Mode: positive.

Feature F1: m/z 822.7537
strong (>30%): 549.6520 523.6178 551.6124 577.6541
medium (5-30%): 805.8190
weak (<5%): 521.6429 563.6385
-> Ion formula C51H100NO6+; adduct and structure open. This scan alone may not settle the call. Retention time: 4225 s.

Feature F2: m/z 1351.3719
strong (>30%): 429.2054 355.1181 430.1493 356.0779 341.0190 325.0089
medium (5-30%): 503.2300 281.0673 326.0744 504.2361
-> Likely siloxane background ion. This scan alone may not settle the call. Retention time: 4229 s.

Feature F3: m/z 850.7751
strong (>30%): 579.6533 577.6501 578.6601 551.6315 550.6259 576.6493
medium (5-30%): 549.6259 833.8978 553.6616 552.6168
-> Ion formula probably C53H102NO6+. What was isolated is the M+2 isotope of that ion. Retention time: 4233 s.

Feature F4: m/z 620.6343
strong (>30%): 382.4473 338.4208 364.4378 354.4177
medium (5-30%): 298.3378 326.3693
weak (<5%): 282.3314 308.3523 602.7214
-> Ion formula C41H82NO2+; adduct and structure open. This scan alone may not settle the call. Some main peaks are unassigned, so the spectrum may be mixed. Retention time: 4245 s.

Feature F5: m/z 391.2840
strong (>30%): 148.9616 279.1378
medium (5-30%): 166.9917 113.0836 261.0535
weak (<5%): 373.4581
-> Ion formula probably C24H39O4+. This scan alone may not settle the call. Some main peaks are unassigned, so the spectrum may be mixed. Retention time: 4248 s.

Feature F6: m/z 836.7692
strong (>30%): 563.5989 551.5936 537.5852 565.6172 577.5974
medium (5-30%): 549.5802 591.6006 819.8662 535.5435 [C36H71O2+]
weak (<5%): 777.7156
-> Ion formula C52H102NO6+; adduct and structure open. This scan alone may not settle the call. Retention time: 4251 s.

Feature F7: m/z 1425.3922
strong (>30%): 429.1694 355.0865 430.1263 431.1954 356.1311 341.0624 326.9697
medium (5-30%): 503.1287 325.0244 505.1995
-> Likely siloxane background ion. This scan alone may not settle the call. Retention time: 4252 s.

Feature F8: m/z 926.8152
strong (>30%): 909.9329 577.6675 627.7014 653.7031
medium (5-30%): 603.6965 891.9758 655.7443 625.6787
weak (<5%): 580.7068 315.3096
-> Ion formula probably C59H108NO6+. Retention time: 4260 s.

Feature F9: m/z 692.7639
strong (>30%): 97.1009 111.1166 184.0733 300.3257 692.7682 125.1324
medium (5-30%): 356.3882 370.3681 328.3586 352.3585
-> Fragments with one fitting formula: 125.1324 C9H17+, 111.1166 C8H15+, 97.1009 C7H13+. Retention time: 4261 s.

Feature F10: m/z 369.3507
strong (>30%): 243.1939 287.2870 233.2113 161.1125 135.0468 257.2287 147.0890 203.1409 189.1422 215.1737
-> Ion formula C27H45+; adduct and structure open. This scan alone may not settle the call. Some main peaks are unassigned, so the spectrum may be mixed. Retention time: 4263 s.

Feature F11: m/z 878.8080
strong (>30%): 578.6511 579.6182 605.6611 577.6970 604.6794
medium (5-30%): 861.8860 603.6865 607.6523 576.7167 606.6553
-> Ion formula probably C55H106NO6+. What was isolated is the M+2 isotope of that ion. Retention time: 4274 s.

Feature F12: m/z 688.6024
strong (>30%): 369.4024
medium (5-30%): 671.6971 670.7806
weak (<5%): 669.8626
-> Ion formula probably C47H78NO2+. This scan alone may not settle the call. Some main peaks are unassigned, so the spectrum may be mixed. Retention time: 4279 s.

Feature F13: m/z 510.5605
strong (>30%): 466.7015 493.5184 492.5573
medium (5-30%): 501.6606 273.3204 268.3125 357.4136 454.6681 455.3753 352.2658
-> Ion formula C34H72NO+; adduct and structure open. This scan alone may not settle the call. Retention time: 4282 s.

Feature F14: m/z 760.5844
strong (>30%): 184.0240 [C7H6NO5+]
medium (5-30%): 742.9197
weak (<5%): 742.0614 743.7878 504.4061 184.8927
-> Probably PC 34:1, C42H82NO8P, as [M+H]+. Retention time: 4285 s.

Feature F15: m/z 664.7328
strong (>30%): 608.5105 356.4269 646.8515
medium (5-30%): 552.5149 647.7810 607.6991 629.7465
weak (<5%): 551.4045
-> Likely inorganic or metal-containing ion. Retention time: 4290 s.

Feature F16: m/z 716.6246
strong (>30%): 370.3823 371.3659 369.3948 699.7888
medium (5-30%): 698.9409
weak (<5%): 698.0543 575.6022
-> Ion formula probably C49H80NO2+. What was isolated is the M+2 isotope of that ion. Retention time: 4298 s.

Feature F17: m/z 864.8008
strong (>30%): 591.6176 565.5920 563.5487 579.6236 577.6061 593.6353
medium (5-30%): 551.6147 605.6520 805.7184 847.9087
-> Ion formula probably C54H106NO6+. Retention time: 4301 s.

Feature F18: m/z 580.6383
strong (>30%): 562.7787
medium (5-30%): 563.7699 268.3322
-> Likely inorganic or metal-containing ion. This scan alone may not settle the call. Retention time: 4303 s.

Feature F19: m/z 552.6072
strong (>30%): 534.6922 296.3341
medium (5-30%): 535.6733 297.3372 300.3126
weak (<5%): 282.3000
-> Ion formula probably C37H78NO+. This scan alone may not settle the call. Retention time: 4304 s.

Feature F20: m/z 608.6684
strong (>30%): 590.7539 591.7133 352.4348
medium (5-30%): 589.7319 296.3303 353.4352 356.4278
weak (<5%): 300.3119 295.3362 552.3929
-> Likely inorganic or metal-containing ion. Retention time: 4314 s.

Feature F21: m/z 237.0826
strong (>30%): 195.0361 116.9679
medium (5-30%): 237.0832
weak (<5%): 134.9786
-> Reads as calcium adduct ion (CaC8H21O3S+). Retention time: 4315 s.

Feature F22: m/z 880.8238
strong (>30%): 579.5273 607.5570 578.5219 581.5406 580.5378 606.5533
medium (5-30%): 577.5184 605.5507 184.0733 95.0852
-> Ion formula C55H108NO6+; adduct and structure open. What was isolated is the M+2 isotope of that ion. Retention time: 4319 s.

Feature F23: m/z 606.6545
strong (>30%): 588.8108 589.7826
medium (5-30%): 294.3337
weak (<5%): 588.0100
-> Likely inorganic or metal-containing ion. Retention time: 4323 s.

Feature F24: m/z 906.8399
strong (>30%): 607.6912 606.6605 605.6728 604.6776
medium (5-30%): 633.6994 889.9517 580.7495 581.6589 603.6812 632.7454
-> Ion formula probably C57H110NO6+. What was isolated is the M+2 isotope of that ion. Retention time: 4324 s.

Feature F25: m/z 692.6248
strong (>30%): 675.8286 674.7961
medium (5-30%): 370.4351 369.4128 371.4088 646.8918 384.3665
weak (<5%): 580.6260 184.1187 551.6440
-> Likely inorganic or metal-containing ion. Retention time: 4328 s.

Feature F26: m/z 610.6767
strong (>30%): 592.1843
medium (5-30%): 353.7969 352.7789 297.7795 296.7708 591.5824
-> Likely inorganic or metal-containing ion. Retention time: 4329 s.

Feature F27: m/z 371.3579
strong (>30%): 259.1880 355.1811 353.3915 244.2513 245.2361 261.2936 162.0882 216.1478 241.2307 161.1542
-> Fragments with one fitting formula: 161.1542 C9H21O2+. Retention time: 4332 s.

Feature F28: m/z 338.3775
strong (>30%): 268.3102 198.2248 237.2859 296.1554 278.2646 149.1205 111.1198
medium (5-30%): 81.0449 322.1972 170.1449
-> Ion formula probably C23H48N+. This scan alone may not settle the call. Some main peaks are unassigned, so the spectrum may be mixed. Retention time: 4340 s.

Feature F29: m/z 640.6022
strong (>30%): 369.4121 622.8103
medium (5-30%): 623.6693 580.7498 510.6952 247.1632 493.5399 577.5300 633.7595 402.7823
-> Ion formula probably C43H78NO2+. This scan alone may not settle the call. Retention time: 4343 s.

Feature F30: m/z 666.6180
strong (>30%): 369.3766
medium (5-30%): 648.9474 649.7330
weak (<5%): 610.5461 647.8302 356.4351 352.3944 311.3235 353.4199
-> Ion formula probably C45H80NO2+. This scan alone may not settle the call. Some main peaks are unassigned, so the spectrum may be mixed. Retention time: 4346 s.

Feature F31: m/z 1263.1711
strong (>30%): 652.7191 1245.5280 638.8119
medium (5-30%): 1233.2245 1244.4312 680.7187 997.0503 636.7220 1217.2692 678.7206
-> Ion formula probably C86H152NO4+. Another ion of the same compound would help confirm this. Some main peaks are unassigned, so the spectrum may be mixed. Retention time: 4348 s.

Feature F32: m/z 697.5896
strong (>30%): 329.2451 [C20H34NaO2+] 697.5894 [C47H78NaO2+ precursor]
medium (5-30%): 580.6387 369.3515 [C27H45+]
weak (<5%): 161.1324 [C12H17+] 147.1168 [C11H15+] 109.1012 135.1171 175.1483 149.1328
-> Likely formula C47H78O2 ([M+Na]+, ion C47H78NaO2+). Retention time: 4361 s.

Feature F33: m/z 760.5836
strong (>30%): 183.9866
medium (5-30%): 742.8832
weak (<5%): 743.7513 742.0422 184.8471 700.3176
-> Ion formula probably C42H83NO8P+. Retention time: 4366 s.

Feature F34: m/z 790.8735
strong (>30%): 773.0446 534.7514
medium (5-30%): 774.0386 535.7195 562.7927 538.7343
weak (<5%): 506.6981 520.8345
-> Ion formula probably C54H112NO+. This scan alone may not settle the call. Retention time: 4369 s.

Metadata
Sample origin: Homo sapiens
Mass spectrometer: LTQ Orbitrap Velos
Treatment: mock infection (no virus)
Material: primary lung fibroblasts
Method: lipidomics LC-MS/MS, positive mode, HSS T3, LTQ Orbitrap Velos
Time: 24 h
Title: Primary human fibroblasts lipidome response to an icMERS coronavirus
